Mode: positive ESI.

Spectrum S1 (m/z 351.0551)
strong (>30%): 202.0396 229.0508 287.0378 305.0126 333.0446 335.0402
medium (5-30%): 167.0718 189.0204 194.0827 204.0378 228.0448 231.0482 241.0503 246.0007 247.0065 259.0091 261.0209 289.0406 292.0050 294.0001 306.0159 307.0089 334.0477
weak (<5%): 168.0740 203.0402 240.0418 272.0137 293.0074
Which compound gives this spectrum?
Mass differences fit C2H6O to 305.0126, CH2O2 + H2O to 287.0378. Ranked ion formulas (unconfirmed): C16H16ClN2O3S+ (score 0.16, explains 85%). Eluted at 4.0 min.

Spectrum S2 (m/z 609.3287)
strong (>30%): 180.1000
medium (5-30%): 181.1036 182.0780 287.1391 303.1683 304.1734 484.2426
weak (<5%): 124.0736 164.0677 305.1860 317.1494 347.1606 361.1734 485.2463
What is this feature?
Ion C33H45N4O7+, likely [M+H]+ of C33H44N4O7; structure open. Likely class: Tetrapyrroles and derivatives. Estimated probability 0.86. Eluted at 4.5 min.
Possible structures for C33H44N4O7 [M+H]+ (probability): CCC1=C(C)C(Cc2[nH]c(Cc3[nH]c(CC4NC(=O)C(C)=C4CCO)c(C)c3CCC(=O)O)c(CCC(=O)O)c2C)NC1=O: 0.30 | CC=C1C(=O)NC(Cc2[nH]c(Cc3[nH]c(=CC4NC(=O)C(C)C4CC)c(=CO)c3CCC(=O)O)c(CCC(=O)O)c2C)C1C: 0.04 | CCC1C(=O)NC(Cc2[nH]c(Cc3[nH]c(C=C4NC(=O)C(C)C4CC)c(C)c3CCC(=O)O)c(CCC(=O)O)c2C)C1=CO: 0.04 | other: 0.62
Annotated peaks: 287.1391 = C21H19O+ | 182.0780 = C9H12NO3+ | 180.1000 = C10H14NO2+ | 124.0736 = C7H10NO+

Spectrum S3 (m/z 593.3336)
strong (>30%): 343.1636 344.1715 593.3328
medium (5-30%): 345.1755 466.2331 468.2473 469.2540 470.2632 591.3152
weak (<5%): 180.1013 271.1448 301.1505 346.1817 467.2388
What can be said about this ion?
Ion C33H45N4O6+, likely [M+H]+ of C33H44N4O6; structure open. Likely class: Tetrapyrroles and derivatives. Estimated probability 0.88. Eluted at 4.1 min.
Possible structures for C33H44N4O6 [M+H]+ (probability): CCC1=C(C)C(=O)NC1CC1=NC(=Cc2[nH]c(CC3NC(=O)C(CC)C3C)c(C)c2CCC(=O)O)C(CCC(=O)O)=C1C (in silico): 0.12 | CCC=C(C)C(Cc1[nH]c(C=C2N=C(CC3NC(=O)C(C)=C3CC)C(C)=C2CCC(=O)O)c(CCC(=O)O)c1C)NC=O: 0.04 | other: 0.84
Annotated peaks: 593.3328 = C33H45N4O6+ precursor | 469.2540 = C28H37O6+ | 344.1715 = C22H22N3O+

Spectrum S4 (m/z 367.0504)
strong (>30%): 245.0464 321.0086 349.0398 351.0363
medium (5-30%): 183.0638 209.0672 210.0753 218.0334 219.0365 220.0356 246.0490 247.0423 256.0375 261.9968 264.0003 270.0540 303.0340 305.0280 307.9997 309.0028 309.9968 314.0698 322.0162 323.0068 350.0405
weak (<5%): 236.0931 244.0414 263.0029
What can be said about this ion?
Mass differences fit H2O to 349.0398, C2H6O to 321.0086, CH2O2 + H2O to 303.0340. Ranked ion formulas (unconfirmed): C11H16N2O10P+ (score 0.27, explains 80%). Eluted at 3.7 min.

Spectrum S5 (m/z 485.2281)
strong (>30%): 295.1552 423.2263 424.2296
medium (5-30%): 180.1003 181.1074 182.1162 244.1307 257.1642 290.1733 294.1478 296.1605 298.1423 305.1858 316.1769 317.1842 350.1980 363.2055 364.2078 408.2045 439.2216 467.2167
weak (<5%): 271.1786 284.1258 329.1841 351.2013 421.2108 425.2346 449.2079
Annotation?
Ranked ion formulas (unconfirmed): C26H33N2O7+ (score 0.47, explains 95%); C23H37N2O7S+ (score 0.10, explains 100%). Eluted at 3.0 min.

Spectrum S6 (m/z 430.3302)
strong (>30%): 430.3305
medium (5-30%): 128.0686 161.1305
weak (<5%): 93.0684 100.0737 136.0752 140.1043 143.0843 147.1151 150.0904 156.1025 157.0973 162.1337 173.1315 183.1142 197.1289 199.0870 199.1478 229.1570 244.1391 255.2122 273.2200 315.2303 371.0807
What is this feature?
Ion C27H44NO3+, likely [M+H]+ of C27H43NO3; structure open. Estimated probability 0.84. Eluted at 4.2 min.
Annotated peaks: 430.3305 = C27H44NO3+ precursor | 273.2200 = C19H29O+ | 229.1570 = C16H21O+ | 199.1478 = C15H19+ | 183.1142 = C14H15+ | 173.1315 = C13H17+ | 161.1305 = C12H17+ | 150.0904 = C9H12NO+ | 147.1151 = C11H15+ | 143.0843 = C11H11+ | 140.1043 = C8H14NO+ | 128.0686 = C6H10NO2+ | 100.0737 = C5H10NO+ | 93.0684 = C7H9+

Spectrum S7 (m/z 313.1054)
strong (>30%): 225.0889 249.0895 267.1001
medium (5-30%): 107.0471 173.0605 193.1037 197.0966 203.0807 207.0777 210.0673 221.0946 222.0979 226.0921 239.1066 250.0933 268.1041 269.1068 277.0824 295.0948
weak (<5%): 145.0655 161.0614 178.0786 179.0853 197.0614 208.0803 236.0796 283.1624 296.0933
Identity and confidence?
Ion C18H17O5+, likely [M+H]+ of C18H16O5; structure open. Estimated probability 0.89. Eluted at 3.6 min.
Annotated peaks: 295.0948 = C18H15O4+ loss of H2O | 277.0824 = C18H13O3+ loss of 2 H2O | 267.1001 = C17H15O3+ loss of CH2O2 | 249.0895 = C17H13O2+ loss of CH2O2 + H2O | 225.0889 = C15H13O2+ loss of C3H4O3 | 221.0946 = C16H13O+ loss of C2H4O4 | 207.0777 = C15H11O+ | 179.0853 = C14H11+ | 107.0471 = C7H7O+

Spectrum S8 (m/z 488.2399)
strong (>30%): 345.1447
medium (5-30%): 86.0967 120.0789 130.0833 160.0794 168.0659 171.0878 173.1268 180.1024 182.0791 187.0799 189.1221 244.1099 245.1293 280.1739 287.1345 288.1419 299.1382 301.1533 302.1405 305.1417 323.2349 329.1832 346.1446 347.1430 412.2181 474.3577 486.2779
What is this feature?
Best ion formula, uncertain: C25H34N3O7+. A better scan would help confirm this. Estimated probability 0.79. Eluted at 4.0 min.
Annotated peaks: 412.2181 = C23H30N3O4+ loss of C2H4O3 | 347.1430 = C19H23O6+ | 345.1447 = C23H21O3+ | 323.2349 = C23H31O+ | 288.1419 = C13H22NO6+ | 287.1345 = C16H19N2O3+ | 280.1739 = C12H26NO6+ | 245.1293 = C19H17+ | 189.1221 = C8H17N2O3+ | 182.0791 = C9H12NO3+ | 173.1268 = C8H17N2O2+ | 130.0833 = C6H12NO2+ | 120.0789 = C8H10N+ | 86.0967 = C5H12N+

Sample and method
Source: Homo sapiens
MS platform: maXis
Preparation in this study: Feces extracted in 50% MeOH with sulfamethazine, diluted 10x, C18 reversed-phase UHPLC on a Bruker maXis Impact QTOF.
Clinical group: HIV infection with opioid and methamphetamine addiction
Extract: 50% methanol
Treatment: no buffer
Material: feces
Method: C18 RP-UHPLC, Bruker maXis Impact
Project: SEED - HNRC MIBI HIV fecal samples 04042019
